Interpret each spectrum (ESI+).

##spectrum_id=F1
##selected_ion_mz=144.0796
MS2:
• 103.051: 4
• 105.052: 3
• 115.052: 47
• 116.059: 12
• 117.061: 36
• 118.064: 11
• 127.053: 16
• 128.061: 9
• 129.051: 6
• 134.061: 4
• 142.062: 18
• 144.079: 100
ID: Ion formula C10H10N+; adduct and structure open. This scan alone may not settle the call. tR 7.9 min.

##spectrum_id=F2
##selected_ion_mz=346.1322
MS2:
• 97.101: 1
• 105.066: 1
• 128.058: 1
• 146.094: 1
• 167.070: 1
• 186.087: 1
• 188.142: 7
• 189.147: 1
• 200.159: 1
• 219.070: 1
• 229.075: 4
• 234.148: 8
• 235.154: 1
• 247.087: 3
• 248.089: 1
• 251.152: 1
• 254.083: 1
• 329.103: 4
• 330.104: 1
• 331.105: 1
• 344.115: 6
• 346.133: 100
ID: Mass differences fit NH3 to 329.103. Fragments with one fitting formula: 97.101 C7H13+. Ranked ion formulas (unconfirmed): C15H24NO6S+ (score 0.08, explains 80%). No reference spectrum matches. tR 7.9 min.

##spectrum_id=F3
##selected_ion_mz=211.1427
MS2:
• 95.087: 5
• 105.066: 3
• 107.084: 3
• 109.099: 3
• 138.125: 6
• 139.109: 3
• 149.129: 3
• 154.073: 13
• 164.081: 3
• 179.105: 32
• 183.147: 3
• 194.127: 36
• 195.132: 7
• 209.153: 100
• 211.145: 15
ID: Ion formula C11H19N2O2+; adduct and structure open. Much of the strong signal is not assigned to this ion. tR 7.9 min.

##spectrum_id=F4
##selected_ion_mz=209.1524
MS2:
• 98.056: 2
• 107.047: 1
• 107.086: 5 C8H11+ (loss of C5H10O2)
• 109.103: 2
• 114.051: 1
• 119.083: 2
• 121.100: 1 C9H13+ (loss of C4H8O2)
• 123.119: 2
• 125.096: 3
• 138.130: 2
• 139.109: 5
• 147.117: 1
• 153.093: 3
• 154.072: 3
• 179.105: 19 C11H15O2+ (loss of C2H6)
• 180.108: 4
• 183.150: 3
• 192.097: 1
• 193.121: 1 C12H17O2+ (loss of CH4)
• 194.129: 24 C12H18O2+•
• 195.133: 1
• 209.152: 100 precursor
ID: Likely formula C13H20O2 ([M+H]+, ion C13H21O2+). This scan alone may not settle the call. tR 8.0 min.

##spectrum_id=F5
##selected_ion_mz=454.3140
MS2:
• 100.076: 10 C5H10NO+
• 109.098: 8
• 140.069: 9 C7H10NO2+
• 142.122: 100 C8H16NO+
• 143.128: 10
• 156.136: 10 C9H18NO+
• 195.135: 42 C12H19O2+
• 196.139: 11
• 202.159: 6 C14H20N+
• 211.145: 9
• 213.065: 29
• 229.158: 11 C16H21O+
• 280.148: 12
• 281.174: 11 C16H25O4+ (loss of C9H19NO2)
• 282.081: 9
• 294.181: 6
• 311.242: 6
• 314.199: 12
• 325.146: 6
• 354.227: 60 C19H32NO5+ (loss of C6H12O)
• 355.231: 13
• 454.310: 19 precursor
ID: Tentative composition C25H44NO6+. tR 8.0 min.

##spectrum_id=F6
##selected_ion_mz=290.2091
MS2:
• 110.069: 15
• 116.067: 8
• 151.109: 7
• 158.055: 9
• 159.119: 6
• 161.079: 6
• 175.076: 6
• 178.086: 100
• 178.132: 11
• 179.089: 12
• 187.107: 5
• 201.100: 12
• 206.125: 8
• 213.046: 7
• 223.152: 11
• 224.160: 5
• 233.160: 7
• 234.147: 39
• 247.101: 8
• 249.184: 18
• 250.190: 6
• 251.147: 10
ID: Mass differences fit C4H8 to 234.147. Ranked ion formulas (unconfirmed): C18H28NO2+ (score 0.35, explains 33%). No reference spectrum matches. tR 8.1 min.

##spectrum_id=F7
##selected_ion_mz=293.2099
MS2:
• 118.064: 10
• 130.064: 15
• 132.042: 7
• 145.098: 9
• 149.094: 6 C10H13O+ (loss of C8H16O2)
• 151.110: 16 C10H15O+ (loss of C8H14O2)
• 158.060: 14
• 160.080: 8
• 161.093: 6
• 179.085: 8
• 201.098: 16
• 203.107: 7
• 215.144: 6
• 219.106: 6
• 233.155: 24
• 235.156: 8
• 247.109: 14
• 247.220: 6
• 249.184: 100 C16H25O2+ (loss of C2H4O)
• 250.189: 21
• 251.188: 11
• 291.090: 7
ID: Tentative composition C18H29O3+. tR 8.1 min.

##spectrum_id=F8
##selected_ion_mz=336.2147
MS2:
• 103.054: 5 C8H7+
• 118.060: 3
• 119.045: 7
• 120.079: 5 C8H10N+
• 123.044: 15 C7H7O2+
• 126.051: 4
• 136.075: 100 C8H10NO+
• 137.074: 6
• 146.062: 5
• 147.038: 12
• 165.052: 35
• 166.057: 12
• 170.057: 4
• 179.989: 5
• 182.080: 13 C9H12NO3+ (loss of C10H18O)
• 183.088: 7
• 188.074: 3
• 219.091: 4
• 224.106: 4
• 227.084: 4
• 235.165: 4
• 251.082: 4
ID: Tentatively C10:0 N-Acyl Tyrosine, CCCCCCCCCC(=O)NC(Cc1ccc(O)cc1)C(=O)O or a related isomer (C19H29NO4, [M+H]+). This scan alone may not settle the call. tR 8.2 min.
Possible structures for C19H29NO4 [M+H]+ (probability): C10:0 N-Acyl Tyrosine, CCCCCCCCCC(=O)NC(Cc1ccc(O)cc1)C(=O)O (0.39); something else (0.61)

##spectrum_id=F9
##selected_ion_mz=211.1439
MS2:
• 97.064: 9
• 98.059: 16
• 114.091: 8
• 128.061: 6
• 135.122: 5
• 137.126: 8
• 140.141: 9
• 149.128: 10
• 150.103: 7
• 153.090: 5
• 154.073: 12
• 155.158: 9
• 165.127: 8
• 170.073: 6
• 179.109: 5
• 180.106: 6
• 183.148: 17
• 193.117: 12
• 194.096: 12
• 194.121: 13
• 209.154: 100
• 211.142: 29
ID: Tentative composition C11H19N2O2+. Much of the strong signal is not assigned to this ion. tR 8.4 min.

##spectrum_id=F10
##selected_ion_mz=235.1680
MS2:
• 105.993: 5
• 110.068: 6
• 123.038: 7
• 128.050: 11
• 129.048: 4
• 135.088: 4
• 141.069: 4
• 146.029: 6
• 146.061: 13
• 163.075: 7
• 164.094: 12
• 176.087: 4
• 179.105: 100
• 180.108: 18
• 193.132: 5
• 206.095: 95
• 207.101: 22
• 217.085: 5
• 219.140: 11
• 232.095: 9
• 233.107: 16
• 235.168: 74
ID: [M+H]+ of C15H22O2, probably 3,5-Ditert-butyl-4-hydroxybenzaldehyde, CC(C)(C)c1cc(C=O)cc(C(C)(C)C)c1O. tR 8.5 min.

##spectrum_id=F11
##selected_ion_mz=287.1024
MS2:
• 95.083: 3
• 110.071: 22
• 112.039: 21 C5H6NO2+ (loss of C10H9NO2)
• 113.046: 3
• 116.067: 5
• 118.065: 4
• 120.079: 100 C8H10N+ (loss of C7H5NO4)
• 121.085: 5
• 122.022: 6 C6H4NO2+ (loss of C9H11NO2)
• 124.084: 3
• 130.067: 4
• 131.085: 4
• 140.033: 21 C6H6NO3+ (loss of C9H9NO)
• 147.089: 3
• 178.132: 13
• 179.139: 4
• 223.086: 13 C14H11N2O+ (loss of CH2O2 + H2O)
• 223.153: 15
• 241.097: 38 C14H13N2O2+ (loss of CH2O2)
• 242.100: 10
• 251.145: 5
ID: Tentatively O=C(NC(Cc1ccccc1)C(=O)O)c1ncccc1O (C15H14N2O4, [M+H]+). tR 8.5 min.
Possible structures for C15H14N2O4 [M+H]+ (probability): O=C(NC(Cc1ccccc1)C(=O)O)c1ncccc1O (0.57); something else (0.43)

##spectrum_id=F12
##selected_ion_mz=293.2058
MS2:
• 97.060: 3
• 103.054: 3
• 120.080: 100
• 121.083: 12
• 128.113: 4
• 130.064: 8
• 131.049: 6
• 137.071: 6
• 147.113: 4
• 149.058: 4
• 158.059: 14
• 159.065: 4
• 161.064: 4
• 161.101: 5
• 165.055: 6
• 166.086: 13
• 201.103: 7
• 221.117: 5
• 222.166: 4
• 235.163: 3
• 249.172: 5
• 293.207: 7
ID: Fragments with one fitting formula: 120.080 C8H10N+. Possible markers: 120.080 (phenylalanine immonium). Formula: undetermined. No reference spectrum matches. tR 8.5 min.

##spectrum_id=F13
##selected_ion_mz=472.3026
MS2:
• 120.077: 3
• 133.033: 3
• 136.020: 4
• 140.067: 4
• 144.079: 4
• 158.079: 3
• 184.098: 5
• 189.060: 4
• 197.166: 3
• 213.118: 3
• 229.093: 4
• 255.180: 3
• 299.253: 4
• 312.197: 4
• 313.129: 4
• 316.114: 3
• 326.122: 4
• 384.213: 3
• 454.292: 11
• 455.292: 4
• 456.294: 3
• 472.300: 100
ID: Ion formula C26H43NNaO5+; adduct and structure open. This ion alone may not settle the call. tR 8.5 min.

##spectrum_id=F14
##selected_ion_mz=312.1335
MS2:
• 119.081: 4
• 120.077: 6 C3H10N3O2+ (loss of C14H8O)
• 152.107: 5 C9H14NO+ (loss of C8H4N2O2)
• 154.062: 5
• 154.119: 4
• 167.060: 15 C11H7N2+ (loss of C6H11NO3)
• 185.025: 5
• 185.069: 100 C11H9N2O+ (loss of C6H9NO2)
• 186.070: 7
• 195.067: 7
• 207.050: 4
• 213.065: 38 C12H9N2O2+ (loss of C5H9NO)
• 214.066: 5
• 232.127: 4
• 235.170: 4
• 248.113: 13 C13H16N2O3+•
• 249.101: 5 C16H13N2O+ (loss of CH5NO2)
• 266.127: 45 C16H16N3O+ (loss of CH2O2)
• 267.130: 12
• 281.020: 4
• 295.117: 4
• 312.131: 6 precursor
ID: Tentatively CC(C)C(NC(=O)c1cc2c(cn1)[nH]c1ccccc12)C(=O)O (C17H17N3O3, [M+H]+). tR 8.7 min.
Possible structures for C17H17N3O3 [M+H]+ (probability): CC(C)C(NC(=O)c1cc2c(cn1)[nH]c1ccccc12)C(=O)O (0.54); CC(C)C(NC(=O)c1nccc2c1[nH]c1ccccc12)C(=O)O (in silico) (0.05); something else (0.41)

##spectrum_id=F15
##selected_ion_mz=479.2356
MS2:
• 123.114: 19
• 141.015: 35 C4H6NaO4+
• 169.060: 4
• 174.125: 14 C10H17NNa+
• 188.141: 16 C13H18N+
• 189.151: 7
• 222.072: 7 C9H13NNaO4+
• 263.125: 100
• 264.125: 12
• 265.103: 13
• 287.207: 8 C16H28N2NaO+ (loss of C6H8O7)
• 310.125: 46
• 311.126: 7
• 385.232: 45 C19H33N2O6+ (loss of C3H3NaO2)
• 386.230: 6
• 387.213: 5 C21H32NaO5+ (loss of CH4N2O3)
• 388.218: 4
• 432.234: 29
• 433.211: 5
• 435.207: 4
• 477.256: 4
• 479.238: 14 precursor
ID: Likely formula C22H36N2O8 ([M+Na]+, ion C22H36N2NaO8+). tR 8.7 min.

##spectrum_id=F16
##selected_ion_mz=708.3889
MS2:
• 140.070: 8 C7H10NO2+
• 147.076: 7 C5H11N2O3+
• 183.147: 9
• 197.126: 5 C10H17N2O2+
• 199.085: 5 C12H11N2O+
• 211.146: 6 C16H19+
• 213.162: 5 C16H21+
• 217.111: 5
• 226.131: 6 C14H16N3+
• 227.090: 5
• 229.157: 7 C16H21O+
• 244.128: 100 C10H18N3O4+
• 245.127: 14 C14H17N2O2+
• 246.137: 6
• 247.133: 5 C15H19O3+
• 269.147: 7 C13H21N2O4+
• 366.199: 25 C18H28N3O5+
• 414.210: 8
• 438.210: 5
• 465.270: 8
• 705.346: 7
• 706.314: 6
ID: Tentative composition C38H54N5O8+. This scan alone may not settle the call. tR 8.9 min.

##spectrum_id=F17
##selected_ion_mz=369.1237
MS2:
• 153.007: 2
• 153.068: 4 C12H9+
• 165.068: 23 C13H9+
• 166.076: 44 C13H10+•
• 167.080: 5
• 178.079: 2
• 179.083: 6
• 180.092: 2
• 181.099: 11 C14H13+ (loss of C7H9O4P)
• 182.101: 2
• 189.030: 4 C7H10O4P+ (loss of C14H12)
• 196.085: 4
• 197.094: 3 C14H13O+ (loss of C7H9O3P)
• 222.059: 2
• 241.099: 3 C19H13+ (loss of C2H9O4P)
• 243.054: 14
• 256.124: 12 C20H16+•
• 257.128: 2
• 261.066: 40
• 262.072: 6
• 279.077: 17
• 369.123: 100 precursor
ID: Likely formula C21H21O4P ([M+H]+, ion C21H22O4P+). tR 9.0 min.
Possible structures for C21H21O4P [M+H]+ (probability): Tri-o-tolyl phosphate, Cc1ccccc1OP(=O)(Oc1ccccc1C)Oc1ccccc1C (0.21); Tris(4-methylphenyl) phosphate, Cc1ccc(OP(=O)(Oc2ccc(C)cc2)Oc2ccc(C)cc2)cc1 (0.15); Tri-m-Tolyl Phosphate, Cc1cccc(OP(=O)(Oc2cccc(C)c2)Oc2cccc(C)c2)c1 (0.11); Cc1ccc(OP(=O)(Oc2cccc(C)c2)Oc2cccc(C)c2)cc1 (0.03); something else (0.50)

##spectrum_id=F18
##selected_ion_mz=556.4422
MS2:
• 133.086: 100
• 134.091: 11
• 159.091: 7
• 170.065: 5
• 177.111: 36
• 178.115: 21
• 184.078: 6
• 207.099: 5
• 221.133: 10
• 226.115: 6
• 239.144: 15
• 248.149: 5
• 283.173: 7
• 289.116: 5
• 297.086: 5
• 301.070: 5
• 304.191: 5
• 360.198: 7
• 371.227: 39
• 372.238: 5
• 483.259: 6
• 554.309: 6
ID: Ion formula C28H62NO9+; adduct and structure open. This scan alone may not settle the call. tR 9.1 min.

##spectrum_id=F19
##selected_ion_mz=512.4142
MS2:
• 117.990: 6
• 133.084: 100 C6H13O3+
• 158.091: 5
• 177.111: 54 C8H17O4+
• 195.131: 12
• 211.145: 6
• 221.138: 8
• 222.056: 5
• 239.150: 9
• 245.110: 7
• 255.169: 7
• 256.264: 7
• 265.157: 7
• 267.077: 6
• 271.072: 6
• 283.131: 8
• 283.174: 16 C12H27O7+
• 283.269: 6
• 284.127: 6
• 303.193: 10
• 327.201: 83 C14H31O8+ (loss of C12H27N)
• 351.142: 6
ID: Likely formula C26H54O8 ([M+NH4]+, ion C26H58NO8+). Likely class: Organooxygen compounds. tR 9.1 min.
Possible structures for C26H54O8 [M+NH4]+ (probability): Dodecylheptaglycol, CCCCCCCCCCCCOCCOCCOCCOCCOCCOCCOCCO (0.38); something else (0.62)

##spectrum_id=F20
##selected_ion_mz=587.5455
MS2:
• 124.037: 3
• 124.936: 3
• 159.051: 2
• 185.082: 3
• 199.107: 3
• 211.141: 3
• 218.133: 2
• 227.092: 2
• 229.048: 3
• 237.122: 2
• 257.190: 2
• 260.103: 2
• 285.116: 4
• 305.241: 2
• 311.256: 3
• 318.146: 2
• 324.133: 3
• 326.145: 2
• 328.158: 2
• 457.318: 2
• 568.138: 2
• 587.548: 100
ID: Tentative composition C36H72N2NaO2+. This ion alone may not settle the call. tR 9.3 min.

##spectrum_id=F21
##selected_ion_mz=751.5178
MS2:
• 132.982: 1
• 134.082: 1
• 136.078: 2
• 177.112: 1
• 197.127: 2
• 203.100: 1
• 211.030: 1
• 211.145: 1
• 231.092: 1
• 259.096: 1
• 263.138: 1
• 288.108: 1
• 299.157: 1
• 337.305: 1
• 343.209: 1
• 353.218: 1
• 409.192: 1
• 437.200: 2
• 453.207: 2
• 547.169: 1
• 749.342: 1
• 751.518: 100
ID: Tentative composition C37H76NaO13+. This ion alone may not settle the call. tR 9.3 min.

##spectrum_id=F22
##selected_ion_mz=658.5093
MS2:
• 133.084: 100 C6H13O3+
• 134.088: 6
• 177.111: 53 C8H17O4+
• 178.119: 14
• 195.125: 5
• 221.139: 20 C13H19NO2+•
• 239.144: 5
• 244.127: 7
• 245.108: 7
• 267.123: 9
• 283.178: 7
• 312.184: 5
• 323.183: 9 C18H27O5+
• 327.202: 12 C17H29NO5+•
• 342.202: 9
• 371.233: 5
• 415.252: 13 C18H39O10+
• 459.277: 55 C20H43O11+ (loss of C13H29N)
• 460.288: 13
• 655.278: 48
• 656.278: 46
• 658.512: 10 precursor
ID: Tentative composition C33H72NO11+. This scan alone may not settle the call. tR 9.4 min.
Possible structures for C33H68O11 [M+NH4]+ (probability): C13-Alcohol-10-ethoxylate, CCCCCCCCCCCCCOCCOCCOCCOCCOCCOCCOCCOCCOCCOCCO (0.19); something else (0.81)

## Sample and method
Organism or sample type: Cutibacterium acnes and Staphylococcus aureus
Acquired on: maXis
Preparation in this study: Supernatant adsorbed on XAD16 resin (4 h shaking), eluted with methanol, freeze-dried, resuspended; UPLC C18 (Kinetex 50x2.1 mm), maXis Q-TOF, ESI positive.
Medium: BHI liquid medium
Material: culture supernatant XAD16 extract
Strain: KPA171202 and JE2
Setting: anaerobic culture
Method: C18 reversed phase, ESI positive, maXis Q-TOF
Treatment: coculture
Project: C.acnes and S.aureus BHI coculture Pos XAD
